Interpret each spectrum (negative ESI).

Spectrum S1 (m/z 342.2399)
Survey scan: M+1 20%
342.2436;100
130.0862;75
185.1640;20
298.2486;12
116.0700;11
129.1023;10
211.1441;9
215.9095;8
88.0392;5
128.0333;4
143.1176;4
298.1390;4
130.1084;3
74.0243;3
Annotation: Neutral losses: CO2 to 298.2486. Candidate ion formulas, none certain: C17H32N3O4-, score 0.87. If right, neutral C17H33N3O4, [M-H]-. If C17H32N3O4-: assigned ions: 298.2486 C16H32N3O2-, 211.1441 C11H19N2O2-, 185.1640 C10H21N2O-, 143.1176 C7H15N2O-, 130.0862 C6H12NO2-, 129.1023 C6H13N2O-, 128.0333 C5H6NO3-, 116.0700 C5H10NO2-, 88.0392 C3H6NO2-, 74.0243 C2H4NO2-. It comes off at 4.2 min. CE 40.

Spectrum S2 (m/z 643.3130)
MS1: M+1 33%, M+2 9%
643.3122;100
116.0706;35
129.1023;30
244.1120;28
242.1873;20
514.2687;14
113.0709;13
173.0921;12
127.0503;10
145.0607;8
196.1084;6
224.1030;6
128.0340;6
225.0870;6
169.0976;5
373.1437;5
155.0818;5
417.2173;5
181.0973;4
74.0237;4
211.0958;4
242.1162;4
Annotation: Ion formula probably C28H47N6O9S-. Estimated probability 0.65. It comes off at 4.2 min. CE 40.
Peak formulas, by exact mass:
m/z 74.0237 C2H4NO2-
m/z 113.0709 C5H9N2O-
m/z 116.0706 C5H10NO2-
m/z 127.0503 C5H7N2O2-
m/z 128.0340 C5H6NO3-
m/z 129.1023 C6H13N2O-
m/z 145.0607 C5H9N2O3-
m/z 155.0818 C7H11N2O2-
m/z 169.0976 C8H13N2O2-
m/z 173.0921 C7H13N2O3-
m/z 181.0973 C9H13N2O2-
m/z 196.1084 C9H14N3O2-
m/z 224.1030 C10H14N3O3-
m/z 643.3122 precursor
Candidates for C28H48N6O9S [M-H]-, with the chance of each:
CCC(C)C(NC(=O)C(CCSC)NC(=O)C1CCCN1C(=O)C(N)CCC(=O)O)C(=O)NCC(=O)NC(C(=O)O)C(C)C, p=0.19
not listed, p=0.81

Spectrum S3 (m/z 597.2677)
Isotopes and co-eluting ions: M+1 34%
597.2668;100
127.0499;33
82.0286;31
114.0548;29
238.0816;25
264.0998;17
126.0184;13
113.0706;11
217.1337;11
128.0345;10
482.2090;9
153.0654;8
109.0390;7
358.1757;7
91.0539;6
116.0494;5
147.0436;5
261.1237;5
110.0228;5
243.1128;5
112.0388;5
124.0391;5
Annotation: Small ions: 128.0345 C5H6NO3-, 126.0184 C5H4NO3-, 116.0494 C8H6N-, 114.0548 C5H8NO2-. Candidate ion formulas, none certain: C28H41N2O12-, score 0.09. It comes off at 4.2 min. CE 40.

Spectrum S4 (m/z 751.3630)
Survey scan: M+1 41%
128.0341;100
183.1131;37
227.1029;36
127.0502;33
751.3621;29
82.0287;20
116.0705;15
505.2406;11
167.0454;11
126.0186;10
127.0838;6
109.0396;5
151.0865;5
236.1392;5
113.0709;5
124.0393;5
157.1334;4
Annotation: Ion C33H51N8O12-, likely [M-H]- of C33H52N8O12; structure open. Estimated probability 0.87. It comes off at 4.3 min. CE 40.
Peak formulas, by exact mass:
m/z 82.0287 C4H4NO-
m/z 109.0396 C5H5N2O-
m/z 113.0709 C5H9N2O-
m/z 116.0705 C5H10NO2-
m/z 124.0393 C6H6NO2-
m/z 126.0186 C5H4NO3-
m/z 127.0502 C5H7N2O2-
m/z 128.0341 C5H6NO3-
m/z 151.0865 C8H11N2O-
m/z 157.1334 C8H17N2O-
m/z 167.0454 C7H7N2O3-
m/z 183.1131 C9H15N2O2-
m/z 236.1392 C12H18N3O2-
m/z 751.3621 precursor

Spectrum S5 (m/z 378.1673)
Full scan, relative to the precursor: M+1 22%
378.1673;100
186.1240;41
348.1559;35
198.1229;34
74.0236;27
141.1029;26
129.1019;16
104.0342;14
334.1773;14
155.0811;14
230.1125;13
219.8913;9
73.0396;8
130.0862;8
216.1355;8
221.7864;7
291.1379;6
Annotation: Neutral losses: CH2O to 348.1559, CO2 to 334.1773. Small ions: 141.1029 C7H13N2O-, 104.0342 C3H6NO3-, 74.0236 C2H4NO2-, 73.0396 C2H5N2O-. Possible markers: 74.0236 (glycinate). It comes off at 4.3 min. CE 40.

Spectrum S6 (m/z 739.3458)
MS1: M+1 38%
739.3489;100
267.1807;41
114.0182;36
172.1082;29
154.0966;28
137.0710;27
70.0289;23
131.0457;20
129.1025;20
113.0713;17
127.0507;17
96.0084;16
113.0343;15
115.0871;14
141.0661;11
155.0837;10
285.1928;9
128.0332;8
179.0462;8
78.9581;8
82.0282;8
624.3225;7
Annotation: Small ions: 115.0871 C5H11N2O-, 114.0182 C4H4NO3-, 113.0713 C5H9N2O-, 96.0084 C4H2NO2-, 70.0289 C3H4NO-. It comes off at 4.3 min. CE 40.

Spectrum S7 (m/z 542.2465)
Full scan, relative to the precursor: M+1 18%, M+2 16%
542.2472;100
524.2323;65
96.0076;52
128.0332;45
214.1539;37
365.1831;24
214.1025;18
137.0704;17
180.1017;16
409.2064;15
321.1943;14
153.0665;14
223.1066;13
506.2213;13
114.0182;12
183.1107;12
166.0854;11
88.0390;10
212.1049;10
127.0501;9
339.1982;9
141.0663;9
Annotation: Neutral losses: H2O to 524.2323, 2 H2O to 506.2213. Small ions: 114.0182 C4H4NO3-, 88.0390 C3H6NO2-. It comes off at 4.3 min. CE 40.

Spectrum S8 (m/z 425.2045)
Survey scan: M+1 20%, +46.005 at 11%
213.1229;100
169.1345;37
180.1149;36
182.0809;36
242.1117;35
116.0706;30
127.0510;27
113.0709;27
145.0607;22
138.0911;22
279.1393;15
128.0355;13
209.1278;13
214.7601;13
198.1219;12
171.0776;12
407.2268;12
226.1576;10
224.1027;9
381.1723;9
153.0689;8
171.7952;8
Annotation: Small ions: 169.1345 C9H17N2O-, 116.0706 C5H10NO2-, 113.0709 C5H9N2O-. Candidate ion formulas, none certain: C19H29N4O7-, score 0.08. It comes off at 4.3 min. CE 40.

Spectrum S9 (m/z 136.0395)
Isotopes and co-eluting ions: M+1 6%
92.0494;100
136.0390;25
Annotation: Ion C7H6NO2-, likely [M-H]- of C7H7NO2; structure open. A better scan would help confirm this. Estimated probability 0.81. It comes off at 4.3 min. CE 40.
Peak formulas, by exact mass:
m/z 92.0494 C6H6N-
m/z 136.0390 precursor
Candidates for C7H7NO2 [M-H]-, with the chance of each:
3-Pyridylacetic acid, O=C(O)Cc1cccnc1, p=0.30
2-Pyridylacetic acid, O=C(O)Cc1ccccn1, p=0.06
not listed, p=0.64

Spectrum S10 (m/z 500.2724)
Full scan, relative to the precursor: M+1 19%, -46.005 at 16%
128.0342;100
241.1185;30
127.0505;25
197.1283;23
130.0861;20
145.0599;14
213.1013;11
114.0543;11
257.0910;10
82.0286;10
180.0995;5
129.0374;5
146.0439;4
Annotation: Small ions: 145.0599 C5H9N2O3-, 128.0342 C5H6NO3-. It comes off at 4.3 min. CE 40.

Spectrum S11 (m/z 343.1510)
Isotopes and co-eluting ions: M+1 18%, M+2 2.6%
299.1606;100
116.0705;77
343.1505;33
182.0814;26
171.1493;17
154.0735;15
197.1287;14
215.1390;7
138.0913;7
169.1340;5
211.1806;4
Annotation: Ion formula probably C15H23N2O7-. Estimated probability 0.71. It comes off at 4.3 min. CE 40.
Peak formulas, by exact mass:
m/z 116.0705 C5H10NO2-
m/z 138.0913 C8H12NO-
m/z 169.1340 C9H17N2O-
m/z 171.1493 C9H19N2O-
m/z 182.0814 C9H12NO3-
m/z 197.1287 C10H17N2O2-
m/z 211.1806 C12H23N2O-
m/z 215.1390 C10H19N2O3-
m/z 299.1606 C14H23N2O5-
m/z 343.1505 precursor

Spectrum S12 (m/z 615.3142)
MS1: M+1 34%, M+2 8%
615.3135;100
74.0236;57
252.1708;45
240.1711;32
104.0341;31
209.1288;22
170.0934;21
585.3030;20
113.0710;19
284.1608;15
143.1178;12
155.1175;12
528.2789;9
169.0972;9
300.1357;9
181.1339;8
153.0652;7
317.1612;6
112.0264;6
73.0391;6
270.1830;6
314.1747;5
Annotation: Neutral losses: CH2O to 585.3030. Small ions: 113.0710 C5H9N2O-, 104.0341 C3H6NO3-, 74.0236 C2H4NO2-, 73.0391 C2H5N2O-. Possible markers: 74.0236 (glycinate). Candidate ion formulas, none certain: C30H43N6O8-, score 0.13. It comes off at 4.3 min. CE 40.

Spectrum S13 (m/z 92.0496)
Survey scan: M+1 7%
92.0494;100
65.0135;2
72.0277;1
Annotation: Ion formula probably C6H6N-. May be an in-source fragment. It comes off at 4.3 min. CE 40.

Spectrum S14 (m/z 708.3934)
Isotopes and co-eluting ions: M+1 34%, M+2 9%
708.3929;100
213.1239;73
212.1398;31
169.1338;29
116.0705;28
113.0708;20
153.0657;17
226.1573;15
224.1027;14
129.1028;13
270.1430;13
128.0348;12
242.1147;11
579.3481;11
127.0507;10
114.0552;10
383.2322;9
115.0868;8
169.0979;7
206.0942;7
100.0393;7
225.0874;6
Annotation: Neutral losses: C5H7NO3 to 579.3481. Small ions: 116.0705 C5H10NO2-, 115.0868 C5H11N2O-, 114.0552 C5H8NO2-, 113.0708 C5H9N2O-, 100.0393 C4H6NO2-. It comes off at 4.3 min. CE 40.

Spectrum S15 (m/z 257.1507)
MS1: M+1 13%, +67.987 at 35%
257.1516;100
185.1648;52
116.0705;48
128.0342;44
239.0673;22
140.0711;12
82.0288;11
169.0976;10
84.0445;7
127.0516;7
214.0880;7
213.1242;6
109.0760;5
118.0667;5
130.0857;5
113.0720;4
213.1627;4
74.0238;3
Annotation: Small ions: 128.0342 C5H6NO3-, 116.0705 C5H10NO2-, 113.0720 C5H9N2O-, 109.0760 C6H9N2-, 84.0445 C4H6NO-, 74.0238 C2H4NO2-. It comes off at 4.3 min. CE 40.

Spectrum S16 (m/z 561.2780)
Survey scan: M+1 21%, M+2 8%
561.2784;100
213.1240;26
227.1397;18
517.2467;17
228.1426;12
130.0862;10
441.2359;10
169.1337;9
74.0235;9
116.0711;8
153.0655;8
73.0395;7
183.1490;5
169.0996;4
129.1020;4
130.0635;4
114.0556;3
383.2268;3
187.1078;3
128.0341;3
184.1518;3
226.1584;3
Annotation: Ion formula probably C24H42N5O8S-. The selected precursor is its M+1 isotope peak. Estimated probability 0.69. It comes off at 4.3 min. CE 40.

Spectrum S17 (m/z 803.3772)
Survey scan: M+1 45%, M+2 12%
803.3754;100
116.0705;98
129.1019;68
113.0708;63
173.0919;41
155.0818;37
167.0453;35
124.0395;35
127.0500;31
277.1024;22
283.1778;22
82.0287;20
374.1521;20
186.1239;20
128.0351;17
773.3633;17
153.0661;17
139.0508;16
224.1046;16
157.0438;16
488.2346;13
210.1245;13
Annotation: Neutral losses: CH2O to 773.3633. Small ions: 116.0705 C5H10NO2-, 113.0708 C5H9N2O-. It comes off at 4.3 min. CE 40.

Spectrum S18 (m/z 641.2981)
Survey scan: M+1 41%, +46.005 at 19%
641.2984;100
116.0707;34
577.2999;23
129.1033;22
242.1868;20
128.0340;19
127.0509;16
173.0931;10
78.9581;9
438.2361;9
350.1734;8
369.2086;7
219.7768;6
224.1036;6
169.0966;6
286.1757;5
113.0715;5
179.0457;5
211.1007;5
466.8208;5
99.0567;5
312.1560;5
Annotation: Small ions: 129.1033 C6H13N2O-, 128.0340 C5H6NO3-, 116.0707 C5H10NO2-, 113.0715 C5H9N2O-, 99.0567 C4H7N2O-. It comes off at 4.3 min. CE 40.

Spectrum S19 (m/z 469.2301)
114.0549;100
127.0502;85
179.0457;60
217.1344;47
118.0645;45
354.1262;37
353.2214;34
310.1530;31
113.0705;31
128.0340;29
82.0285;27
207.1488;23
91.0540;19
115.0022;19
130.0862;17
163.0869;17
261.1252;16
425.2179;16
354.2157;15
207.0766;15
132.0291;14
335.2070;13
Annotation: Small ions: 128.0340 C5H6NO3-, 115.0022 C4H3O4-, 114.0549 C5H8NO2-. The spectrum may be mixed. It comes off at 4.3 min. CE 40.

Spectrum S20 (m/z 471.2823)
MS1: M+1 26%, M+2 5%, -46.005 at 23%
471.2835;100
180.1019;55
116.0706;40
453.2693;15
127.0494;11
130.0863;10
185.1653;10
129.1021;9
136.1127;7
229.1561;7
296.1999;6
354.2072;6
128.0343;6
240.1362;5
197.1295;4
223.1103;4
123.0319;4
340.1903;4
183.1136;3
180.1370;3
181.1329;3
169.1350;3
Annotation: Neutral losses: H2O to 453.2693. Candidate ion formulas, none certain: C22H39N4O7-, score 0.55; C27H39N2O5-, score 0.14. If C22H39N4O7-: peaks explained: 453.2693 C22H37N4O6-, 340.1903 C21H26NO3-, 296.1999 C20H26NO-, 240.1362 C16H18NO-, 223.1103 C16H15O-, 197.1295 C10H17N2O2-, 185.1653 C10H21N2O-, 183.1136 C9H15N2O2-, 181.1329 C10H17N2O-, 180.1370 C11H18NO-, 180.1019 C10H14NO2-, 136.1127 C9H14N-, 130.0863 C6H12NO2-, 129.1021 C6H13N2O-, 128.0343 C5H6NO3-, 127.0494 C5H7N2O2-, 116.0706 C5H10NO2-. It comes off at 4.3 min. CE 40.

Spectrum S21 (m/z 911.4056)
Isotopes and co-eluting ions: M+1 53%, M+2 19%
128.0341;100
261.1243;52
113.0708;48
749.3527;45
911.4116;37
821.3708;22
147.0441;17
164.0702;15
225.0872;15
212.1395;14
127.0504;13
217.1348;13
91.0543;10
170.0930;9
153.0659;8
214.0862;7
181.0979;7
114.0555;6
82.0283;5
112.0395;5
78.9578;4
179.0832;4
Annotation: Neutral losses: C6H10O5 to 749.3527. Small ions: 128.0341 C5H6NO3-, 114.0555 C5H8NO2-, 113.0708 C5H9N2O-, 112.0395 C5H6NO2-, 91.0543 C7H7-. It comes off at 4.3 min. CE 40.

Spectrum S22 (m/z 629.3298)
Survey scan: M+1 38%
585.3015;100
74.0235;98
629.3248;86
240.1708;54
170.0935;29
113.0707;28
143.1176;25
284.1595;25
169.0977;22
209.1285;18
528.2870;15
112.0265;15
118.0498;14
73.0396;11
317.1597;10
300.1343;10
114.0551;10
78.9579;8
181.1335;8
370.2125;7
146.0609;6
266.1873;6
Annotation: Small ions: 118.0498 C4H8NO3-, 114.0551 C5H8NO2-, 74.0235 C2H4NO2-, 73.0396 C2H5N2O-. Possible markers: 74.0235 (glycinate). Candidate ion formulas, none certain: C29H50N4O9P-, score 0.09. It comes off at 4.4 min. CE 40.
